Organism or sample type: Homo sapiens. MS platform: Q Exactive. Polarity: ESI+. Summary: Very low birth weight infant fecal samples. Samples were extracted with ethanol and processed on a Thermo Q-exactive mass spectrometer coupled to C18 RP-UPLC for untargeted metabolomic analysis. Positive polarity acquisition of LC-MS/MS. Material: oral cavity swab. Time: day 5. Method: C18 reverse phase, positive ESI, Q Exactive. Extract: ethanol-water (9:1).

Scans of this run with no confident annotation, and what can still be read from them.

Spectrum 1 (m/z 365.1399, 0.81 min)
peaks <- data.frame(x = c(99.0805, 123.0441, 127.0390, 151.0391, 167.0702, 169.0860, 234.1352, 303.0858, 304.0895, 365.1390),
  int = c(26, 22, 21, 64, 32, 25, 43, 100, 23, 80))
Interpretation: No confident match or formula.

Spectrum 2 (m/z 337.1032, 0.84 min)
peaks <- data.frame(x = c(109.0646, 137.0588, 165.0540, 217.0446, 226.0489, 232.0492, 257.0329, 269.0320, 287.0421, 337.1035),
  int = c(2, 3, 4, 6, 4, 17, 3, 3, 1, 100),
  assignment = c("C7H9O+", "C8H9O2+", "C9H9O3+", NA, NA, "C14H9NaO2+•", NA, NA, NA, "precursor"))
Interpretation: Best ion formula, uncertain: C18H18NaO5+. A better scan would help confirm this. (p = 0.66)

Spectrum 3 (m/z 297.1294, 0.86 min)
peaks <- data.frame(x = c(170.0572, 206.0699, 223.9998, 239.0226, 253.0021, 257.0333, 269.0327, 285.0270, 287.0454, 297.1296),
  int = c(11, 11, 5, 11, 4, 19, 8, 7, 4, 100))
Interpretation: Unassigned.

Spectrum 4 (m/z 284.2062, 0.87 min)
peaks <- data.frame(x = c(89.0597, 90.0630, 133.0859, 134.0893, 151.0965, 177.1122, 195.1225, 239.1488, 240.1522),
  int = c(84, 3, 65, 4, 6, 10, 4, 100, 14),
  assignment = c("C4H9O2+", NA, "C6H13O3+", NA, "C6H15O4+", NA, "C8H19O5+ (loss of C4H11NO)", "C10H23O6+ (loss of C2H7N)", NA))
Interpretation: [M+NH4]+ of C12H26O6; best candidate, uncertain: 3,6,9,12,15-Pentaoxaheptadecan-1-ol, CCOCCOCCOCCOCCOCCO. (p = 0.55).
Candidates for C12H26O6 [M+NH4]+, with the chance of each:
55% 3,6,9,12,15-Pentaoxaheptadecan-1-ol, CCOCCOCCOCCOCCOCCO
45% none of these

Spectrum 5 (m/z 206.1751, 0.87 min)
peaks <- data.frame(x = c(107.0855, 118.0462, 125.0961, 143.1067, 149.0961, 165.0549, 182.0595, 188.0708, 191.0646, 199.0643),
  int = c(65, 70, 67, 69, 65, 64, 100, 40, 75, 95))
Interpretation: Likely formula C10H20O3 ([M+NH4]+, ion C10H24NO3+). Much of the strong signal is not assigned to this ion.

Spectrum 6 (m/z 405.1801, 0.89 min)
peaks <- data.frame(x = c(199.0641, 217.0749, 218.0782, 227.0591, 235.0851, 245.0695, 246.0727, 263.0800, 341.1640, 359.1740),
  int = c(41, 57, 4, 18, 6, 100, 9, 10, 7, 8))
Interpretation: Tentative formulas, best first: C16H29N4O6S+ (93% of fragment height).

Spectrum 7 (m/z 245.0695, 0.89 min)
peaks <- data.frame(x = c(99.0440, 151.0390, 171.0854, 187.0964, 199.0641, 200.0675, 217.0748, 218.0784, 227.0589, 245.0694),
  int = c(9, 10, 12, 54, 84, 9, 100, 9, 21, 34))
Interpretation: Precursor loses H2O to 227.0589, CO to 217.0748, CH2O2 to 199.0641. Tentative formulas, best first: C8H13N4O3S+ (73% of fragment height). The first would be C8H12N4O3S as [M+H]+. Under C8H13N4O3S+: assigned ions: 227.0589 C8H11N4O2S+, 217.0748 C7H13N4O2S+, 199.0641 C7H11N4OS+, 99.0440 C5H7O2+.

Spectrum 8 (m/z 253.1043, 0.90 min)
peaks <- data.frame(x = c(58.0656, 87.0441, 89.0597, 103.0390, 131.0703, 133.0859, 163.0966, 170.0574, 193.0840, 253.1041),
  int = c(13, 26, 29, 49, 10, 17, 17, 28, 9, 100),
  assignment = c(NA, "C4H7O2+", "C4H9O2+", "C4H7O3+", "C6H11O3+", "C6H13O3+", "C7H15O4+ (loss of C4H3NaO)", "C8H10O4+•", "C9H14NaO3+ (loss of C2H4O2)", "precursor"))
Interpretation: Likely formula C11H18O5 ([M+Na]+, ion C11H18NaO5+). A better scan would help confirm this. (p = 0.75)

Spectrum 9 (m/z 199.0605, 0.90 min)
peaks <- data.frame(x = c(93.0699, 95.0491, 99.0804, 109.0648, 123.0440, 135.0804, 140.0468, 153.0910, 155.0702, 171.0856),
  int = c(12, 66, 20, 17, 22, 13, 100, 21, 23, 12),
  assignment = c("C7H9+", "C6H7O+", "C6H11O+ (loss of C3O4)", "C7H9O+ (loss of C2H2O4)", "C7H7O2+ (loss of C2H4O3)", NA, "C7H8O3+•", NA, "C8H11O3+ (loss of CO2)", NA))
Interpretation: [M+H]+ of C9H10O5; a weak lead is Syringic acid, COc1cc(C(=O)O)cc(OC)c1O or something close to it. Likely class: Benzene and substituted derivatives. (p = 0.53).
Candidates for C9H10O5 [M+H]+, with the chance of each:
26% Syringic acid, COc1cc(C(=O)O)cc(OC)c1O
16% 3-Hydroxy-4,5-dimethoxybenzoic acid, COc1cc(C(=O)O)cc(O)c1OC
58% none of these

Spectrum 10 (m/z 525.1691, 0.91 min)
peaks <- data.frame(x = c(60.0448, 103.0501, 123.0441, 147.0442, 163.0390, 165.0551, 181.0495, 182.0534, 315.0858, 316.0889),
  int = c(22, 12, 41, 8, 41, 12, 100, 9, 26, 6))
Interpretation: Low-mass fragments fit 60.0448 C2H6NO+. Tentative formulas, best first: C23H29N2O12+ (97% of fragment height).

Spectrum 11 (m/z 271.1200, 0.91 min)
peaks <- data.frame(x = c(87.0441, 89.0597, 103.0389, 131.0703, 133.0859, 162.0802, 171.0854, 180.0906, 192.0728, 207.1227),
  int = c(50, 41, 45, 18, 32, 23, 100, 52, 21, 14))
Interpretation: Low-mass fragments fit 89.0597 C4H9O2+, 87.0441 C4H7O2+.

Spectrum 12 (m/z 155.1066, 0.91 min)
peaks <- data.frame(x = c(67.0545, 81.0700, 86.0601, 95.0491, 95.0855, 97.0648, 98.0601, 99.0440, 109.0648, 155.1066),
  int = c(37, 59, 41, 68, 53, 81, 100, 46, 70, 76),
  assignment = c("C5H7+ (loss of C4H8O2)", "C6H9+ (loss of C3H6O2)", NA, "C6H7O+ (loss of C3H8O)", "C7H11+ (loss of C2H4O2)", "C6H9O+ (loss of C3H6O)", NA, "C5H7O2+ (loss of C4H8)", "C7H9O+ (loss of C2H6O)", "precursor"))
Interpretation: Likely formula C9H14O2 ([M+H]+, ion C9H15O2+). (p = 0.94)

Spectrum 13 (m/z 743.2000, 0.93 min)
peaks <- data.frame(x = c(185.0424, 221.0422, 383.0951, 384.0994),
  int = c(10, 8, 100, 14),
  assignment = c("C6H10NaO5+", "C9H10NaO5+", NA, NA))
Interpretation: Best ion formula, uncertain: C30H40NaO20+. (p = 0.90)

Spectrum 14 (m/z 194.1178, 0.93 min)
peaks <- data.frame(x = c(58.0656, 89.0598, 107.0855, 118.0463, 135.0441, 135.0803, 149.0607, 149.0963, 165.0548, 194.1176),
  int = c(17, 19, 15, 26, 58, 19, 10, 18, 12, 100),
  assignment = c("C3H8N+", NA, "C8H11+ (loss of C3H5NO2)", NA, "C8H7O2+ (loss of C3H9N)", NA, "C9H9O2+ (loss of C2H7N)", "C10H13O+ (loss of CH3NO)", NA, "precursor"))
Interpretation: Likely formula C11H15NO2 ([M+H]+, ion C11H16NO2+). (p = 0.84)

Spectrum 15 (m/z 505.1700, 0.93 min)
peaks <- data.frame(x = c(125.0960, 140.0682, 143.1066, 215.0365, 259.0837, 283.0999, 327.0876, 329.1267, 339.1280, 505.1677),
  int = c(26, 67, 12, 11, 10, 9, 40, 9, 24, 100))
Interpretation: Best ion formula, uncertain: C23H30NaO11+. A better scan would help confirm this.

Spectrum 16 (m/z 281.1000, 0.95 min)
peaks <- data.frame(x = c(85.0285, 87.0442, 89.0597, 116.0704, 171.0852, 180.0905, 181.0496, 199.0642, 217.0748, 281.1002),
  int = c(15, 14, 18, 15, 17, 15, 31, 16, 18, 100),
  assignment = c("C4H5O2+", "C4H7O2+", "C4H9O2+", NA, NA, NA, "C9H9O4+", NA, NA, "precursor"))
Interpretation: Best ion formula, uncertain: C12H18NaO6+. A better scan would help confirm this. (p = 0.67)

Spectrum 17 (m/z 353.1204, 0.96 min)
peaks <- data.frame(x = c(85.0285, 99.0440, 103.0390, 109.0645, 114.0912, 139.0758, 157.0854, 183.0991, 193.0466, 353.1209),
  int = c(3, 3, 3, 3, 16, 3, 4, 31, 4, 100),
  assignment = c("C4H5O2+", "C5H7O2+", "C4H7O3+", "C7H9O+", NA, "C8H11O2+", "C8H13O3+", "C8H16NaO3+", "C8H10NaO4+", "precursor"))
Interpretation: Best ion formula, uncertain: C15H22NaO8+. A better scan would help confirm this. (p = 0.70)

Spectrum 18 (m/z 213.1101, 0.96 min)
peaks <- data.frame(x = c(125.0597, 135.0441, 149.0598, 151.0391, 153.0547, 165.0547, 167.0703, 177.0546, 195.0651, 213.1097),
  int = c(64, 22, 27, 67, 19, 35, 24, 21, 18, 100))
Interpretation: Best ion formula, uncertain: C9H18NaO4+. The call may need more than this one scan.

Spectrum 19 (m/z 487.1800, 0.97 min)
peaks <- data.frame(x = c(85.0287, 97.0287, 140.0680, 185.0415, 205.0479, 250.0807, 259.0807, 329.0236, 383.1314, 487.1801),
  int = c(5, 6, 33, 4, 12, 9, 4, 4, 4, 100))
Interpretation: Low-mass fragments fit 85.0287 C4H5O2+.

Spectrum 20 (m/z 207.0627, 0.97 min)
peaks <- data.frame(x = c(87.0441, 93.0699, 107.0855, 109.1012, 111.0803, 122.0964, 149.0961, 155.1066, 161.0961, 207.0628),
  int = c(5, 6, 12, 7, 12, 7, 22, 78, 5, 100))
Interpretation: Best ion formula, uncertain: C9H12NaO4+.

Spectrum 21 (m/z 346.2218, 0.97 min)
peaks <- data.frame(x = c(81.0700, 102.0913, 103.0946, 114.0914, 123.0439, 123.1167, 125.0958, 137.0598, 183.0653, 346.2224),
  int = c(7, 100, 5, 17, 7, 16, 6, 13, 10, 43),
  assignment = c("C6H9+", "C5H12NO+", NA, "C6H12NO+", "C7H7O2+", "C9H15+", NA, "C8H9O2+", "C9H11O4+", "precursor"))
Interpretation: Best ion formula, uncertain: C17H32NO6+. (p = 0.66)

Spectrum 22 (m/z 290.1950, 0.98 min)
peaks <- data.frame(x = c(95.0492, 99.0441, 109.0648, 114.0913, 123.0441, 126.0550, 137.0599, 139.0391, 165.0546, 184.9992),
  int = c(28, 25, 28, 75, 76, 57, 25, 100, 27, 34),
  assignment = c("C6H7O+", "C5H7O2+", "C7H9O+", NA, "C7H7O2+", NA, "C8H9O2+", "C7H7O3+", NA, NA))
Interpretation: Best ion formula, uncertain: C14H28NO5+. A better scan would help confirm this. (p = 0.87)

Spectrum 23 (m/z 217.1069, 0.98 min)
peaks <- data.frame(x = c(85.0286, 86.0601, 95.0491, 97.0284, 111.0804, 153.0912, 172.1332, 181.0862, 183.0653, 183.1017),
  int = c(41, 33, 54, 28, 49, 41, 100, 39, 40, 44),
  assignment = c("C4H5O2+", NA, "C6H7O+", "C5H5O2+", "C7H11O+", "C9H13O2+ (loss of CH2O2 + H2O)", NA, "C10H13O3+ (loss of 2 H2O)", "C9H11O4+ (loss of CH6O)", NA))
Interpretation: Likely formula C10H16O5 ([M+H]+, ion C10H17O5+). (p = 0.73)

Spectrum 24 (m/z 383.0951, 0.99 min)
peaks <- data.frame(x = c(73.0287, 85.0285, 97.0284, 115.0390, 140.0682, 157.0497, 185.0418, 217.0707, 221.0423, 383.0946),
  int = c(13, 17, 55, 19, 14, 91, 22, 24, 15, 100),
  assignment = c("C3H5O2+", "C4H5O2+", "C5H5O2+", "C5H7O3+", NA, "C7H9O4+", "C6H10NaO5+", "C9H13O6+", "C9H10NaO5+", "precursor"))
Interpretation: Likely formula C15H20O10 ([M+Na]+, ion C15H20NaO10+). (p = 0.86)

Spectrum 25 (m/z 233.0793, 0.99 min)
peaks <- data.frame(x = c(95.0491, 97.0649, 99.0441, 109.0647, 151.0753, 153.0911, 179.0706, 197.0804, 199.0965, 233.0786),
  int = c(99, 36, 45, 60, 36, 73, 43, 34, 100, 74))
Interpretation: Unknown.

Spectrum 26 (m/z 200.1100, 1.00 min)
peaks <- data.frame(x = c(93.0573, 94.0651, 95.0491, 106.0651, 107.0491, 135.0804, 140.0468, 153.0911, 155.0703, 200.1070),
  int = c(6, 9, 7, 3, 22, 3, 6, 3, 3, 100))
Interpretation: Tentative formulas, best first: C10H18NOS+ (66% of fragment height). Under C10H18NOS+: main product ions: 107.0491 C7H7O+, 106.0651 C7H8N+, 95.0491 C6H7O+, 94.0651 C6H8N+.

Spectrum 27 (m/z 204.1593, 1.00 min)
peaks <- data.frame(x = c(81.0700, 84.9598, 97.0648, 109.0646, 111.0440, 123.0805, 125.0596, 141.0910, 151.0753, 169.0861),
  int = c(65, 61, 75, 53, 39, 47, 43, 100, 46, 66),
  assignment = c("C6H9+", NA, "C6H9O+", "C7H9O+ (loss of C3H13NO2)", "C6H7O2+ (loss of C4H15NO)", NA, NA, "C8H13O2+ (loss of C2H9NO)", NA, NA))
Interpretation: Likely formula C10H18O3 ([M+NH4]+, ion C10H22NO3+). (p = 0.75)

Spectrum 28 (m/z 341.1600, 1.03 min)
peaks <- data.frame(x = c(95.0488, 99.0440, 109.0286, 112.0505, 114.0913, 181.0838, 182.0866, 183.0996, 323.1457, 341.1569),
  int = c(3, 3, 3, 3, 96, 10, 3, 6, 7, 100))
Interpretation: Tentative formulas, best first: C18H21N4O3+ (83% of fragment height). The first would be C18H20N4O3 as [M+H]+.

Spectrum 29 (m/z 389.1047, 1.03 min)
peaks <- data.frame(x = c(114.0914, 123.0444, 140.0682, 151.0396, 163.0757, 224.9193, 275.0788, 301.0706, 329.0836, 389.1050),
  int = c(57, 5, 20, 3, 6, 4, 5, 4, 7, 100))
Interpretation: Best ion formula, uncertain: C14H22NaO11+. Another ion of the same compound would help confirm this.

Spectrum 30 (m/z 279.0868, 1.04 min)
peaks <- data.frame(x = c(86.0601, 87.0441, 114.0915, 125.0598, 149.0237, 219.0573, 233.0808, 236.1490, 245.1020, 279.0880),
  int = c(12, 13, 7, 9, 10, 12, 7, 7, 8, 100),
  assignment = c(NA, "C4H7O2+", NA, "C7H9O2+", "C8H5O3+", NA, "C13H13O4+ (loss of CH2O2)", NA, NA, "precursor"))
Interpretation: Likely formula C14H14O6 ([M+H]+, ion C14H15O6+). (p = 0.79)

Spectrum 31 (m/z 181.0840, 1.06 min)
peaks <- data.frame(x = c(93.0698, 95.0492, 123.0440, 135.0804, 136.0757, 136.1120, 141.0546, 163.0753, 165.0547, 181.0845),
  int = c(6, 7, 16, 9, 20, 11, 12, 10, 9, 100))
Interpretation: Best ion formula, uncertain: C8H14NaO3+. A better scan would help confirm this.

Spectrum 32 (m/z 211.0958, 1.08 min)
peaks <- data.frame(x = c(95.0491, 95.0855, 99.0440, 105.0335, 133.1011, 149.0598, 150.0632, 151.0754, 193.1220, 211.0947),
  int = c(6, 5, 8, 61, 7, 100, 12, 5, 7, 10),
  assignment = c("C6H7O+", "C7H11+", "C5H7O2+", "C7H5O+", "C10H13+ (loss of CH2O4)", "C9H9O2+ (loss of C2H6O2)", NA, "C9H11O2+ (loss of C2H4O2)", NA, "precursor"))
Interpretation: [M+H]+ of C11H14O4; best candidate, uncertain: 2-(2-Hydroxyethoxy)ethyl benzoate, O=C(OCCOCCO)c1ccccc1. Likely class: Benzene and substituted derivatives. A better scan would help confirm this. (p = 0.51).
Candidates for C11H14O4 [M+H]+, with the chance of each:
51% 2-(2-Hydroxyethoxy)ethyl benzoate, O=C(OCCOCCO)c1ccccc1
49% none of these

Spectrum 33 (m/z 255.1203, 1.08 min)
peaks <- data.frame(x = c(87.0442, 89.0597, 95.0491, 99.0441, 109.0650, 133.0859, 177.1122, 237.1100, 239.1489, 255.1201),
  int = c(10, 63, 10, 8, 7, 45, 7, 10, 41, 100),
  assignment = c("C4H7O2+", "C4H9O2+", "C6H7O+", "C5H7O2+", "C7H9O+", "C6H13O3+", "C8H17O4+ (loss of C3H3NaO)", "C11H18NaO4+ (loss of H2O)", NA, "precursor"))
Interpretation: Likely formula C11H20O5 ([M+Na]+, ion C11H20NaO5+). A better scan would help confirm this. (p = 0.72)

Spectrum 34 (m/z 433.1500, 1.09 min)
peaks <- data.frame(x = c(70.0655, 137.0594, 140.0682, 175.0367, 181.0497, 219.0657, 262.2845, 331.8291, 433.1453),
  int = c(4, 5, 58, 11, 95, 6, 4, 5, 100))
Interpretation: Tentative formulas, best first: C23H21N4O5+ (86% of fragment height).
